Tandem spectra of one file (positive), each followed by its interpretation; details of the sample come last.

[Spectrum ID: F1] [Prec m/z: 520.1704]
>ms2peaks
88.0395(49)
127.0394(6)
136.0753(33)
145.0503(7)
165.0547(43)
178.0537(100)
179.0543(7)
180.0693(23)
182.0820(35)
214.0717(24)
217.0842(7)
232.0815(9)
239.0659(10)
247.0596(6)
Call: Low-mass fragments fit 136.0753 C8H10NO+, 127.0394 C6H7O3+, 88.0395 C3H6NO2+. RT 0.3 min.

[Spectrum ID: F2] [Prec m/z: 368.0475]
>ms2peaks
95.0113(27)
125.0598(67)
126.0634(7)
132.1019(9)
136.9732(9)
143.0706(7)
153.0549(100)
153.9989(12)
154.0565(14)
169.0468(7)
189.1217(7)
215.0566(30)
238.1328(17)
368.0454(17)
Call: Low-mass fragments fit 153.0549 C8H9O3+, 143.0706 C7H11O3+, 132.1019 C6H14NO2+, 125.0598 C7H9O2+. RT 0.7 min.

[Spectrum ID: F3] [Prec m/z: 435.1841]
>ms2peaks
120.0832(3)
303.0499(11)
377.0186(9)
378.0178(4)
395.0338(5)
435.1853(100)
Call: Tentative composition C17H32NaO11+. Another ion of the same compound would help confirm this. RT 2.8 min.

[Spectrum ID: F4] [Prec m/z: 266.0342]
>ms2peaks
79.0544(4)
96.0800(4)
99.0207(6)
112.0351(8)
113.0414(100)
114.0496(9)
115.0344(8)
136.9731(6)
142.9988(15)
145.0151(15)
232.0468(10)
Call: Tentative composition C9H16NO2S3+. RT 3.2 min.
Peak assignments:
- 232.0468: C9H14NO2S2+ loss of H2S
- 142.9988: C6H7S2+ loss of C3H9NO2S
- 136.9731: C3H5O2S2+ loss of C6H11NS
- 113.0414: C6H9S+ loss of C3H7NO2S2
- 79.0544: C6H7+ loss of C3H9NO2S3

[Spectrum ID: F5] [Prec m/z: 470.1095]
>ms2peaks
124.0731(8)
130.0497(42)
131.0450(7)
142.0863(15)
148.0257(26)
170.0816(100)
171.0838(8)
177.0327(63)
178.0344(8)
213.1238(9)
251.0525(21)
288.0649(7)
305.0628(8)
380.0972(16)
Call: Low-mass fragments fit 170.0816 C8H12NO3+, 142.0863 C7H12NO2+, 130.0497 C5H8NO3+. RT 3.3 min.

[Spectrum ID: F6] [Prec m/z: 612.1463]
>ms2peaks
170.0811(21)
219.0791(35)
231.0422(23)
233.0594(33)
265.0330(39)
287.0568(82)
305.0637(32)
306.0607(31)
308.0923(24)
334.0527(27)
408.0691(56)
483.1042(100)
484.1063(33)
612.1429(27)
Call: Low-mass fragments fit 170.0811 C8H12NO3+. RT 3.3 min.

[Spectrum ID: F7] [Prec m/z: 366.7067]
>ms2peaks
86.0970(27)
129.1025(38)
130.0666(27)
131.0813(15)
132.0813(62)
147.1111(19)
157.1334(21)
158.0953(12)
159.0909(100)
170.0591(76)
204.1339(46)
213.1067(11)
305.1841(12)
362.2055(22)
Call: Low-mass fragments fit 157.1334 C8H17N2O+, 131.0813 C5H11N2O2+, 129.1025 C6H13N2O+. RT 3.4 min.

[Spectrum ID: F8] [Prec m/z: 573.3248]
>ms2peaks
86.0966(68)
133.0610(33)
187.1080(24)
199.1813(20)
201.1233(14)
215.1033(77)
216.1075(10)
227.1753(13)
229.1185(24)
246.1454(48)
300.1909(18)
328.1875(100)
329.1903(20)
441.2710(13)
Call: Ion C25H45N6O9+, likely [M+H]+ of C25H44N6O9; structure open. RT 3.4 min.
Peak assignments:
- 441.2710: C21H37N4O6+ loss of C4H8N2O3
- 328.1875: C15H26N3O5+
- 300.1909: C14H26N3O4+
- 246.1454: C10H20N3O4+
- 229.1185: C10H17N2O4+
- 227.1753: C12H23N2O2+
- 201.1233: C9H17N2O3+
- 199.1813: C11H23N2O+
- 187.1080: C8H15N2O3+
- 133.0610: C4H9N2O3+
- 86.0966: C5H12N+
Possible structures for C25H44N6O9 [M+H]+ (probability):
- CCC(C)C(NC(=O)C(NC(=O)C(N)CC(=O)O)C(C)C)C(=O)NC(C(=O)NCC(=O)NCC(=O)O)C(C)CC (in silico), p=0.10
- CC(C)CC(N)C(=O)NC(CC(C)C)C(=O)NC(CC(=O)O)C(=O)NC(C(=O)NCC(=O)NCC(=O)O)C(C)C, p=0.10
- CC(C)CC(N)C(=O)NC(CC(N)=O)C(=O)NC(C(=O)NC(CCC(=O)O)C(=O)NC(C(=O)O)C(C)C)C(C)C, p=0.03
- CCC(C)C(NC(=O)C(CC(=O)O)NC(=O)C(N)C(C)C)C(=O)NC(CC(N)=O)C(=O)NC(CC(C)C)C(=O)O (in silico), p=0.03
- none of these, p=0.74

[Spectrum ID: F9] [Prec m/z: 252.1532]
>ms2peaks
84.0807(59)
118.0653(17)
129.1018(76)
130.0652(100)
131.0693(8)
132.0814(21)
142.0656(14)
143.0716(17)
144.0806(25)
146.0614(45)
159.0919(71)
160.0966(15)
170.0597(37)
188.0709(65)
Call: Low-mass fragments fit 129.1018 C6H13N2O+, 118.0653 C8H8N+, 84.0807 C5H10N+. RT 3.4 min.

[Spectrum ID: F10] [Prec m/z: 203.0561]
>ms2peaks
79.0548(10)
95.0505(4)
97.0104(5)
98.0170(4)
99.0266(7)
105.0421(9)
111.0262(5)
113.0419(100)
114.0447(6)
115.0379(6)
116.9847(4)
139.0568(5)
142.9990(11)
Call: Tentative composition C8H11O6+. Possibly formed in the source. Much of the strong signal is not assigned to this ion. RT 3.8 min.

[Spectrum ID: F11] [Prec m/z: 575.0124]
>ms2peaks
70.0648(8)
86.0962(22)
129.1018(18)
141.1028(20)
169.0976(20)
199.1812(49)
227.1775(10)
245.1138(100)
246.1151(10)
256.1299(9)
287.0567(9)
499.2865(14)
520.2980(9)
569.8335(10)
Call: Low-mass fragments fit 169.0976 C8H13N2O2+, 129.1018 C6H13N2O+, 86.0962 C5H12N+, 70.0648 C4H8N+. RT 3.8 min.

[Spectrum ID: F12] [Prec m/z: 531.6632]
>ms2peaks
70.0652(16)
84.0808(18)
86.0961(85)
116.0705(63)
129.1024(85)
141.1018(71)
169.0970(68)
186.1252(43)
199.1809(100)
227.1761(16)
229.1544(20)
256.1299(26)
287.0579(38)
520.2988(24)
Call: Low-mass fragments fit 169.0970 C8H13N2O2+, 141.1018 C7H13N2O+, 129.1024 C6H13N2O+, 116.0705 C5H10NO2+, 86.0961 C5H12N+, 84.0808 C5H10N+, 70.0652 C4H8N+. RT 3.9 min.

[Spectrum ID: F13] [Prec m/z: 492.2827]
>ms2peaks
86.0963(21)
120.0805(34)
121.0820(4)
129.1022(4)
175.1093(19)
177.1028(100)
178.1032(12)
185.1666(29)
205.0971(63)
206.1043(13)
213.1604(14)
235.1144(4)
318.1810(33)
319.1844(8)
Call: Tentative composition C24H38N5O6+. RT 4.0 min.
Peak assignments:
- 318.1810: C17H24N3O3+ loss of C7H14N2O3
- 213.1604: C11H21N2O2+
- 206.1043: C9H12N5O+
- 205.0971: C11H13N2O2+
- 177.1028: C10H13N2O+
- 129.1022: C6H13N2O+
- 120.0805: C8H10N+
- 86.0963: C5H12N+
Possible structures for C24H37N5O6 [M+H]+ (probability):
- CC(C)CC(NC(=O)CNC(=O)C(N)Cc1ccccc1)C(=O)NCC(=O)NC(C(=O)O)C(C)C (in silico), p=0.07
- CCC(C)C(NC(=O)C(N)C(C)C)C(=O)NC(Cc1ccccc1)C(=O)NCC(=O)NCC(=O)O (in silico), p=0.03
- none of these, p=0.90

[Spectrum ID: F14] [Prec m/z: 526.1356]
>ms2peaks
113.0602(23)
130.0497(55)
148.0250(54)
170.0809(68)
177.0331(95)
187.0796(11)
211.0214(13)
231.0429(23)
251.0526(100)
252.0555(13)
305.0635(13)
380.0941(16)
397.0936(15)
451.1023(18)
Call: Neutral losses: C2H5NO2 to 451.1023. Low-mass fragments fit 170.0809 C8H12NO3+, 130.0497 C5H8NO3+, 113.0602 C6H9O2+. RT 4.5 min.

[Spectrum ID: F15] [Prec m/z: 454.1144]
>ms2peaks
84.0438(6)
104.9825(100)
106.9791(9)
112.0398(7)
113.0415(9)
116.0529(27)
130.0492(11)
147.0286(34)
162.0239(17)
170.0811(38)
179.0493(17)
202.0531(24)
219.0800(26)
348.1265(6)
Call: Candidate ion formulas, none certain: C18H25NNaO9S+ (score 0.10, explains 86%). Low-mass fragments fit 170.0811 C8H12NO3+, 147.0286 C5H7O5+, 112.0398 C5H6NO2+, 84.0438 C4H6NO+. RT 4.5 min.

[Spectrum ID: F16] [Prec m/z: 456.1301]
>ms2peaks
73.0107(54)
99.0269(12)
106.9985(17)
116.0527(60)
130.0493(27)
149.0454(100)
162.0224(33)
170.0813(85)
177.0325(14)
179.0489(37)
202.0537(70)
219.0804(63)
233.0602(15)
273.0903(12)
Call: Tentative composition C16H30N3O6S3+. Class: Carboxylic acids and derivatives. RT 4.6 min.
Peak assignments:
- 273.0903: C11H17N2O4S+ loss of C5H13NO2S2
- 202.0537: C8H12NO3S+
- 170.0813: C8H12NO3+
- 162.0224: C5H8NO3S+
- 130.0493: C5H8NO3+
- 116.0527: C5H10NS+
- 106.9985: C3H7S2+
- 99.0269: C5H7S+
- 73.0107: C3H5S+

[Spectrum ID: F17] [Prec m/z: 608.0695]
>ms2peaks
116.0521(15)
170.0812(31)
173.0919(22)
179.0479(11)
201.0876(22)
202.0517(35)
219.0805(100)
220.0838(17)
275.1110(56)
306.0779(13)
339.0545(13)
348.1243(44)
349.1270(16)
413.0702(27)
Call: Low-mass fragments fit 173.0919 C7H13N2O3+, 170.0812 C8H12NO3+. RT 5.1 min.

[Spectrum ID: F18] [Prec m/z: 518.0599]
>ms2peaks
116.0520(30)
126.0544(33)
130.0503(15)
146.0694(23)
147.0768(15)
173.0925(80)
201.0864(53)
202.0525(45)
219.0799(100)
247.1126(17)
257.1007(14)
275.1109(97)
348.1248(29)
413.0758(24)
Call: Low-mass fragments fit 173.0925 C7H13N2O3+, 147.0768 C5H11N2O3+, 130.0503 C5H8NO3+. RT 5.2 min.

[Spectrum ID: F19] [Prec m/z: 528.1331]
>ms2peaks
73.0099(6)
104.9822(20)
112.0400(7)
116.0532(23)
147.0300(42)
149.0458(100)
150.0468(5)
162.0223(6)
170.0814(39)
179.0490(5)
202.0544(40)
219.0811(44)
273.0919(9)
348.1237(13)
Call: Low-mass fragments fit 170.0814 C8H12NO3+, 149.0458 C6H5N4O+. RT 5.3 min.

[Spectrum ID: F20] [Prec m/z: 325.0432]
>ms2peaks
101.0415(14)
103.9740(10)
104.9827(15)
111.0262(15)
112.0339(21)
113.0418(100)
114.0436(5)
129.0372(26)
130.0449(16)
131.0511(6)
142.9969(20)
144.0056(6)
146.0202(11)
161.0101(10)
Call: Candidate ion formulas, none certain: C12H13N4O3S2+ (score 0.39, explains 62%). RT 5.4 min.

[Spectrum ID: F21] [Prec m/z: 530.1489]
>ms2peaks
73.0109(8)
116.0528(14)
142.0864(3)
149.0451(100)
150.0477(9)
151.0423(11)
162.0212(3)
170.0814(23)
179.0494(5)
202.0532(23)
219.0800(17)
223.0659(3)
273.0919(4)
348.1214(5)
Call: Reads as siloxane background ion. RT 5.4 min.

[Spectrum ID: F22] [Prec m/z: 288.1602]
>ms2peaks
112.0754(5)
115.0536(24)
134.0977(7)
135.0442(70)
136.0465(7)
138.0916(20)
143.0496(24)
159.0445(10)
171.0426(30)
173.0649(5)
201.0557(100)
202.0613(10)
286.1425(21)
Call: Ion C17H22NO3+, likely [M+H]+ of C17H21NO3; structure open. RT 9.2 min.

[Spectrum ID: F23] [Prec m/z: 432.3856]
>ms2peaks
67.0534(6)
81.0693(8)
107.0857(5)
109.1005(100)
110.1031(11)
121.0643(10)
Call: Low-mass fragments fit 121.0643 C8H9O+, 81.0693 C6H9+. RT 9.8 min.

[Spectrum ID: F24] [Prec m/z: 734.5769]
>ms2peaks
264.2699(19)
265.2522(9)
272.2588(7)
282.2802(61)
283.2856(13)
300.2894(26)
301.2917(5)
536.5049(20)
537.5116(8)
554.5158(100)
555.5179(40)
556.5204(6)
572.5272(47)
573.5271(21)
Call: Ion C40H80NO10+, likely [M+H]+ of C40H79NO10; structure open. RT 9.9 min.

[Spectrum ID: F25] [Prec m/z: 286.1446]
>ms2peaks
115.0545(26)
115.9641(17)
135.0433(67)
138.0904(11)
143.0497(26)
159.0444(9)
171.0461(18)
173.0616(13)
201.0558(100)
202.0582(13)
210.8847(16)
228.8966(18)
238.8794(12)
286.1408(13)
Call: Tentative composition C17H20NO3+. The call may need more than this one scan. RT 12.1 min.

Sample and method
Source given for the study: food metagenome
Instrument: maXis
Study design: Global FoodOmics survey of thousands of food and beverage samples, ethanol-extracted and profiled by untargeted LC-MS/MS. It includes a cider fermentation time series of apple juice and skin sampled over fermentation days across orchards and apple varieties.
Extract: ethanol-water
Method: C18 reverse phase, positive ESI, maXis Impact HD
Material: food
Study: GFOP - Food - Plate1-26;28
MassIVE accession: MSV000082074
